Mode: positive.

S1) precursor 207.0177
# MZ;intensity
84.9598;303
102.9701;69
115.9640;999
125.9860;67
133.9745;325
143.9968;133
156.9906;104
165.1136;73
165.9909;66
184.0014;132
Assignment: Reads as inorganic or metal-containing ion. (p = 0.80). RT = 2.5 min

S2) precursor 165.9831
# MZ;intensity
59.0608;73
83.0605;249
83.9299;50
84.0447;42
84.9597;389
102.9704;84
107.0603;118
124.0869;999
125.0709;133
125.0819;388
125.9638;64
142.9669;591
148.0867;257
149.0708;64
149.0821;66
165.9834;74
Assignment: Formula: undetermined. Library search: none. RT = 2.5 min

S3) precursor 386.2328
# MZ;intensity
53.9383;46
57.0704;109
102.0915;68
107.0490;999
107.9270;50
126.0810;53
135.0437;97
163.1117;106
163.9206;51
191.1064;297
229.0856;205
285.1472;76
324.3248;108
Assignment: C23H32NO4+; most likely C23H28O4 as [M+NH4]+. No structure assigned. Likely class: Benzene and substituted derivatives. (p = 0.88). RT = 2.6 min.
Structure candidates for C23H28O4 [M+NH4]+, most likely first: CC(C)(C)c1cc(C=O)cc(Cc2cc(C=O)cc(C(C)(C)C)c2O)c1O 12%; CC(C)(C)c1cc(Cc2ccc(OC=O)c(C(C)(C)C)c2)ccc1OC=O (in silico) 3%; something else 85%
Annotated peaks: 285.1472: C18H21O3+; 229.0856: C14H13O3+; 191.1064: C12H15O2+; 163.1117: C11H15O+; 135.0437: C8H7O2+; 107.0490: C7H7O+; 57.0704: C4H9+

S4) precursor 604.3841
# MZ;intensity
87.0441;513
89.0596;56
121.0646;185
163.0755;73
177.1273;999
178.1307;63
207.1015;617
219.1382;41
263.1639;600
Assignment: [M+NH4]+ of C34H50O8, probably Cc1cc(CCC(=O)OCCOCCOCCOC(=O)CCc2cc(C)c(O)c(C(C)(C)C)c2)cc(C(C)(C)C)c1O. Likely class: Benzene and substituted derivatives. (p = 0.85). RT = 2.6 min.
Structure candidates for C34H50O8 [M+NH4]+, most likely first: Cc1cc(CCC(=O)OCCOCCOCCOC(=O)CCc2cc(C)c(O)c(C(C)(C)C)c2)cc(C(C)(C)C)c1O 85%; something else 15%
Annotated peaks: 263.1639: C16H23O3+ (*CCOC(=O)CCc1cc(C)c(O)c(C(C)(C)C)c1); 219.1382: C14H19O2+ (*C(=O)CCc1cc(C)c(O)c(C(C)(C)C)c1); 207.1015: C12H15O3+; 177.1273: C12H17O+ (*Cc1cc(C)c(O)c(C(C)(C)C)c1); 163.0755: C10H11O2+; 121.0646: C8H9O+; 87.0441: C4H7O2+

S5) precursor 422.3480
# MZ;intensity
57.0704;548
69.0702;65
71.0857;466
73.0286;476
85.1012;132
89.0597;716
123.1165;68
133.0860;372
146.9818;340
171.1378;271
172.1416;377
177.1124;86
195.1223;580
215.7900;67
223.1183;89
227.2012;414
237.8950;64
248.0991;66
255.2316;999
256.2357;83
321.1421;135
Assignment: Ion formula probably C22H48NO6+. (p = 0.51). RT = 2.7 min.
Structure candidates for C22H44O6 [M+NH4]+, most likely first: 2-[2-[2-(2-hydroxyethoxy)ethoxy]ethoxy]ethyl tetradecanoate, CCCCCCCCCCCCCC(=O)OCCOCCOCCOCCO 43%; something else 57%
Annotated peaks: 227.2012: C14H27O2+; 223.1183: C9H19O6+; 195.1223: C8H19O5+; 171.1378: C10H19O2+; 123.1165: C9H15+; 85.1012: C6H13+; 73.0286: C3H5O2+; 71.0857: C5H11+; 69.0702: C5H9+; 57.0704: C4H9+

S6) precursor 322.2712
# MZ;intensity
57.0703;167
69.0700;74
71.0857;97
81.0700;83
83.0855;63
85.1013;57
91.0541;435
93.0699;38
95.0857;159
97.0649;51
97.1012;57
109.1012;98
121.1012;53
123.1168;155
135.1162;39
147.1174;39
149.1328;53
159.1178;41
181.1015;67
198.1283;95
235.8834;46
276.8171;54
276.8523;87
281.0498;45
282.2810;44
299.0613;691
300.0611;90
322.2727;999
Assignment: Formula: undetermined. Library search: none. RT = 2.7 min

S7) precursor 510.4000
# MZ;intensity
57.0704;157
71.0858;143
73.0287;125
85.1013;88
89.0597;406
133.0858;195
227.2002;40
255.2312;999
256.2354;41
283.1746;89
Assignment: [M+NH4]+ of C26H52O8; a weak lead is CCCCCCCCCCCCCC(=O)OCCOCCOCCOCCOCCOCCO or something close to it. Likely class: Fatty Acyls. (p = 0.63). RT = 2.7 min.
Structure candidates for C26H52O8 [M+NH4]+, most likely first: CCCCCCCCCCCCCC(=O)OCCOCCOCCOCCOCCOCCO 63%; something else 37%
Annotated peaks: 283.1746: C12H27O7+; 255.2312: C16H31O2+; 227.2002: C14H27O2+; 133.0858: C6H13O3+; 89.0597: C4H9O2+; 85.1013: C6H13+; 73.0287: C3H5O2+; 71.0858: C5H11+; 57.0704: C4H9+

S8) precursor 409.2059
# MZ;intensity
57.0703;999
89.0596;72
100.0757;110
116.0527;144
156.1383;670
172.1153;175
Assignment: Formula: undetermined. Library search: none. RT = 2.7 min

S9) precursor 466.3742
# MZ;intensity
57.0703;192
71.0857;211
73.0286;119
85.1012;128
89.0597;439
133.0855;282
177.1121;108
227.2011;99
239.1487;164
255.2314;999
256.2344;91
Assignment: [M+NH4]+ of C24H48O7; a weak lead is CCCCCCCCCCCCCC(=O)OCCOCCOCCOCCOCCO or something close to it. (p = 0.61). RT = 2.7 min.
Structure candidates for C24H48O7 [M+NH4]+, most likely first: CCCCCCCCCCCCCC(=O)OCCOCCOCCOCCOCCO 61%; something else 39%
Annotated peaks: 255.2314: C16H31O2+; 239.1487: C10H23O6+; 227.2011: C14H27O2+; 85.1012: C6H13+; 73.0286: C3H5O2+; 71.0857: C5H11+; 57.0703: C4H9+

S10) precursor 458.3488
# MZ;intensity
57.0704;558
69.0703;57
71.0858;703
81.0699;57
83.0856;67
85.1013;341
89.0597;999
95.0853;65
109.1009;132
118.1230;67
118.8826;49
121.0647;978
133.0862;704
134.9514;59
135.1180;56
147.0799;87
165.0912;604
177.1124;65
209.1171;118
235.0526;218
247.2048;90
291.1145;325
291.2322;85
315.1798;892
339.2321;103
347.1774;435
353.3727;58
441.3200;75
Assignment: [M+NH4]+ of C25H44O6; a weak lead is CCCCCCCCCc1ccc(OCCOCCOCCOCCOCCO)cc1 or something close to it. Likely class: Benzene and substituted derivatives. (p = 0.51). RT = 2.7 min.
Structure candidates for C25H44O6 [M+NH4]+, most likely first: CCCCCCC(C)(C)c1ccc(OCCOCCOCCOCCOCCO)cc1 28%; CCCCCCCCCc1ccc(OCCOCCOCCOCCOCCO)cc1 14%; something else 58%
Annotated peaks: 441.3200: C25H45O6+ (NH3 lost); 315.1798: C16H27O6+; 247.2048: C17H27O+; 209.1171: C12H17O3+; 165.0912: C10H13O2+; 147.0799: C10H11O+; 121.0647: C8H9O+; 109.1009: C8H13+; 95.0853: C7H11+; 85.1013: C6H13+; 83.0856: C6H11+; 81.0699: C6H9+; 71.0858: C5H11+; 69.0703: C5H9+; 57.0704: C4H9+

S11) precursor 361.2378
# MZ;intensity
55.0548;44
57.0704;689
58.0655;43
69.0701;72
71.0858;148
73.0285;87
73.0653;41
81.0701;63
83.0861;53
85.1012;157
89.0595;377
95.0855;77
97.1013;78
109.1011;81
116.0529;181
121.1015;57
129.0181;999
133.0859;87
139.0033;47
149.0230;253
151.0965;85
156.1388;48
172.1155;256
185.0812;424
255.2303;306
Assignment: Ion formula probably C22H33O4+. (p = 0.89). RT = 2.7 min.
Annotated peaks: 185.0812: C9H13O4+; 151.0965: C6H15O4+; 149.0230: C8H5O3+; 129.0181: C5H5O4+; 121.1015: C9H13+; 109.1011: C8H13+; 97.1013: C7H13+; 95.0855: C7H11+; 85.1012: C6H13+; 83.0861: C6H11+; 81.0701: C6H9+; 73.0653: C4H9O+; 73.0285: C3H5O2+; 71.0858: C5H11+; 69.0701: C5H9+; 57.0704: C4H9+; 55.0548: C4H7+

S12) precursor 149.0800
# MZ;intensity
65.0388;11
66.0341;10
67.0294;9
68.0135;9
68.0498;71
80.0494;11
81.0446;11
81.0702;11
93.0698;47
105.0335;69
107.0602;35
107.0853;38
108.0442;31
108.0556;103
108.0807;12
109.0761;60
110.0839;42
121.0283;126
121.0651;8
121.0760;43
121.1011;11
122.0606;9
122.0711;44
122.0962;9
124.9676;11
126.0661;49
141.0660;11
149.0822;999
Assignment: Formula: undetermined. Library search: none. RT = 2.7 min

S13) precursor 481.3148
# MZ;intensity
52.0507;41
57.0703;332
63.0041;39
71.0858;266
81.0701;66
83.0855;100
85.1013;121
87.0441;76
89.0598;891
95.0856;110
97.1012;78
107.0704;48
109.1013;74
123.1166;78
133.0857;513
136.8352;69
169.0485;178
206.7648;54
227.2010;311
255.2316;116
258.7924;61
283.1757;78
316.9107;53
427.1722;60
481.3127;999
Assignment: Tentative formulas, best first: C27H45O7+ 0.26. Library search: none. RT = 2.8 min

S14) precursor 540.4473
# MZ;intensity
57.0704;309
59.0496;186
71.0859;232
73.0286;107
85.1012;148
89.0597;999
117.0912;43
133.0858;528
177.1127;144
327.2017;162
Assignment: [M+NH4]+ of C28H58O8; a weak lead is CCCCCCCCCCCCCCOCCOCCOCCOCCOCCOCCOCCO or something close to it. Likely class: Organooxygen compounds. (p = 0.52). RT = 2.8 min.
Structure candidates for C28H58O8 [M+NH4]+, most likely first: CCCCCCCCCCCCCCOCCOCCOCCOCCOCCOCCOCCO 29%; CCCCCCCCCCCCOCC(C)OCC(C)OCCOCCOCCOCCOCCO 17%; CCCCCCCCCCCCCOCC(C)OCCOCCOCCOCCOCCOCCO 10%; something else 44%
Annotated peaks: 327.2017: C14H31O8+; 117.0912: C6H13O2+; 85.1012: C6H13+; 73.0286: C3H5O2+; 71.0859: C5H11+; 59.0496: C3H7O+; 57.0704: C4H9+

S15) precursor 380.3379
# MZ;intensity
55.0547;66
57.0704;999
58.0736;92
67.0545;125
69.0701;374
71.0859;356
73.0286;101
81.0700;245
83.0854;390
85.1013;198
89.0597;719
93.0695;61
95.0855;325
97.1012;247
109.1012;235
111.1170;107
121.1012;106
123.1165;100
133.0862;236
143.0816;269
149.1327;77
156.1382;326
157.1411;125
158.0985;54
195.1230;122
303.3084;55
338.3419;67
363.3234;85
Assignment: Formula: undetermined. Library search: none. RT = 2.8 min

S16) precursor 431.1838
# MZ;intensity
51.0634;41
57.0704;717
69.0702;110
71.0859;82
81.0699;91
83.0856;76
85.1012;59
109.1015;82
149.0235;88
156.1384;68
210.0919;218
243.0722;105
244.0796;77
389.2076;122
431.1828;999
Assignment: Ion formula probably C18H36N2NaO2S3+. (p = 0.64). RT = 2.8 min.
Structure candidates for C18H36N2O2S3 [M+Na]+, most likely first: S-(dibutylcarbamoyldisulfanyl) N,N-dibutylcarbamothioate, CCCCN(CCCC)C(=O)SSSC(=O)N(CCCC)CCCC 31%; CC(C)CN(CC(C)C)C(=O)SSSC(=O)N(CC(C)C)CC(C)C (in silico) 5%; something else 64%
Annotated peaks: 431.1828: C18H36N2NaO2S3+ (precursor); 244.0796: C9H19NNaOS2+; 156.1384: C9H18NO+; 109.1015: C8H13+; 85.1012: C6H13+; 83.0856: C6H11+; 81.0699: C6H9+; 71.0859: C5H11+; 69.0702: C5H9+; 57.0704: C4H9+

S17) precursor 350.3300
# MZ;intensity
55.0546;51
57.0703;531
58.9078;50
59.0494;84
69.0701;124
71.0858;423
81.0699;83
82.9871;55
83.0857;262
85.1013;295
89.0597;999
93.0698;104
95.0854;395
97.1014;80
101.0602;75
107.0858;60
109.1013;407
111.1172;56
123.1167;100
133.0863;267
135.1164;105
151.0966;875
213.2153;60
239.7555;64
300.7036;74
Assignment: Formula: undetermined. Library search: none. RT = 2.8 min

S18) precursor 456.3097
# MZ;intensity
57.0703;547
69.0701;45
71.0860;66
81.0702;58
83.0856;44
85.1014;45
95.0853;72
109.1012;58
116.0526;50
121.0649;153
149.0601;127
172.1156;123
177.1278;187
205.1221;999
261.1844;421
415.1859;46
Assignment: Tentative formulas, best first: C28H42NO4+ 0.47; C21H47NO7P+ 0.10. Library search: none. RT = 2.8 min

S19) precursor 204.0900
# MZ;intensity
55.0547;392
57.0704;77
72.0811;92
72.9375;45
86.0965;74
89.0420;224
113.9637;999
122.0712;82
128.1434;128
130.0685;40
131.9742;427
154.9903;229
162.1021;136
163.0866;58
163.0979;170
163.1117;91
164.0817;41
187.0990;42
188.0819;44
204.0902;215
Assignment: Formula: undetermined. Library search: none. RT = 2.8 min

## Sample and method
Instrument: Q Exactive
Method: C18 RP-UHPLC positive, Q Exactive
Run type: blank
Study: cheese cultures - Jan 2018
Keywords: cheese, bacteria, fungi, untargeted
